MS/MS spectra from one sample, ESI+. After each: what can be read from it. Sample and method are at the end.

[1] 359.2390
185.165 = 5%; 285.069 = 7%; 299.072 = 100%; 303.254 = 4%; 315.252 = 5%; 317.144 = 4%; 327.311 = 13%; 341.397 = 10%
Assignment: Likely siloxane background ion. A better scan would help confirm this. RT 11.9 min.

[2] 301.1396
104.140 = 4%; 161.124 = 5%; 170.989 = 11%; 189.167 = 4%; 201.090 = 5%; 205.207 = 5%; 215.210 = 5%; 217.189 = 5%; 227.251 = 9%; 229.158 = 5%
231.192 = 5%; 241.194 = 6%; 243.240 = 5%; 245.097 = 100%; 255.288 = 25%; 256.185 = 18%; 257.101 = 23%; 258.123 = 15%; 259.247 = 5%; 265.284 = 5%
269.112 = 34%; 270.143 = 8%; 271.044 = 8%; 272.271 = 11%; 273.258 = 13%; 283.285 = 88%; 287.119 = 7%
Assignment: Losses from the precursor: CH4O to 269.112. The ion is C16H22NaO4+. Another ion of the same compound would help confirm this. Some main peaks are unassigned, so the spectrum may be mixed. RT 11.9 min.

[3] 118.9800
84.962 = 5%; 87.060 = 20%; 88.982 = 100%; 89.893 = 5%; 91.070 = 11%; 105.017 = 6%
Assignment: Likely inorganic or metal-containing ion. A better scan would help confirm this. RT 11.9 min.

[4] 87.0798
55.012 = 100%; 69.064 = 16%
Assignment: Ion formula probably C5H11O+. A better scan would help confirm this. Some main peaks are unassigned, so the spectrum may be mixed. RT 12.0 min.

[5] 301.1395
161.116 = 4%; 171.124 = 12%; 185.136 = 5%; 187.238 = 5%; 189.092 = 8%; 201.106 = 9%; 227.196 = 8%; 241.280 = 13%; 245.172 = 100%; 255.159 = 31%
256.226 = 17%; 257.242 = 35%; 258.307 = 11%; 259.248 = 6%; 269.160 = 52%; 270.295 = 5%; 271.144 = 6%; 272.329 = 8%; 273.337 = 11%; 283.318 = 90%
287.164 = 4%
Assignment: The ion is C16H22NaO4+. Another ion of the same compound would help confirm this. Some main peaks are unassigned, so the spectrum may be mixed. RT 12.0 min.

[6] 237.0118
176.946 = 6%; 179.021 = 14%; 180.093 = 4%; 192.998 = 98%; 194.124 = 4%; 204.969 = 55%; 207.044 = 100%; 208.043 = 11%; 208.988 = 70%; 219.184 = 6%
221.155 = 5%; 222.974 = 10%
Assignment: Likely inorganic or metal-containing ion. A better scan would help confirm this. RT 12.0 min.

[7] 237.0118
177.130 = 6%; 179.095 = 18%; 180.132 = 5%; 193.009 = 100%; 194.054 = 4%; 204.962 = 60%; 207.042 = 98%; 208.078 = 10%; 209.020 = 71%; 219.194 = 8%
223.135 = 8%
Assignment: Likely inorganic or metal-containing ion. A better scan would help confirm this. RT 12.0 min.

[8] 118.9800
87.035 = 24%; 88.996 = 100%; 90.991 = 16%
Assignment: Likely inorganic or metal-containing ion. A better scan would help confirm this. RT 12.0 min.

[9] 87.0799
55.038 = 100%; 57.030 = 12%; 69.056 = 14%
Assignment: Ion formula probably C5H11O+. A better scan would help confirm this. Some main peaks are unassigned, so the spectrum may be mixed. RT 12.0 min.

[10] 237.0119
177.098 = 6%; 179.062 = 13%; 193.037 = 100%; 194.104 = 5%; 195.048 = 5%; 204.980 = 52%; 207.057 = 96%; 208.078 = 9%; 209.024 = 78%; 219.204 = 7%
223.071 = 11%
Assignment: Likely inorganic or metal-containing ion. A better scan would help confirm this. RT 12.0 min.

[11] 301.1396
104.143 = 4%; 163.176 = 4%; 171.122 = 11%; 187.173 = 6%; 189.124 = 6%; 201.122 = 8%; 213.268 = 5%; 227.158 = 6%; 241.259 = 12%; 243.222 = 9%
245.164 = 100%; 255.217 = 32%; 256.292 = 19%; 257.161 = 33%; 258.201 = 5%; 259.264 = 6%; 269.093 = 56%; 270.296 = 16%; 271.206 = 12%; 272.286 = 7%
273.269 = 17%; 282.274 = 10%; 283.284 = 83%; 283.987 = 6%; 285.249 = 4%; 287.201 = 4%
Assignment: Ion formula probably C16H22NaO4+. Another ion of the same compound would help confirm this. Some main peaks are unassigned, so the spectrum may be mixed. RT 12.0 min.

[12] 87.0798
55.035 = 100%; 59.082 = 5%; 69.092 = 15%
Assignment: The ion is C5H11O+. A better scan would help confirm this. Some main peaks are unassigned, so the spectrum may be mixed. RT 12.0 min.

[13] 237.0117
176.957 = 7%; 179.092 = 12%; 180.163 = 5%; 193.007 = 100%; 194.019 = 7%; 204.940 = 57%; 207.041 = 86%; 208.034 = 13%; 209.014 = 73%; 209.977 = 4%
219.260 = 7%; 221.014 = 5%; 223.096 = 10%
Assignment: Likely inorganic or metal-containing ion. A better scan would help confirm this. RT 12.0 min.

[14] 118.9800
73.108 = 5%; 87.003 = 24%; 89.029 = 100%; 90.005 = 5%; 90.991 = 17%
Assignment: Likely inorganic or metal-containing ion. A better scan would help confirm this. RT 12.0 min.

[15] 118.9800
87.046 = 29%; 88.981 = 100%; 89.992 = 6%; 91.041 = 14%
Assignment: Likely inorganic or metal-containing ion. A better scan would help confirm this. RT 12.0 min.

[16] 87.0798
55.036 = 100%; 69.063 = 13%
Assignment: The ion is C5H11O+. A better scan would help confirm this. Some main peaks are unassigned, so the spectrum may be mixed. RT 12.0 min.

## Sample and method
Species: Homo sapiens
Mass spectrometer: LTQ Orbitrap Velos (Thermo Scientific)
Material: maternal plasma
Data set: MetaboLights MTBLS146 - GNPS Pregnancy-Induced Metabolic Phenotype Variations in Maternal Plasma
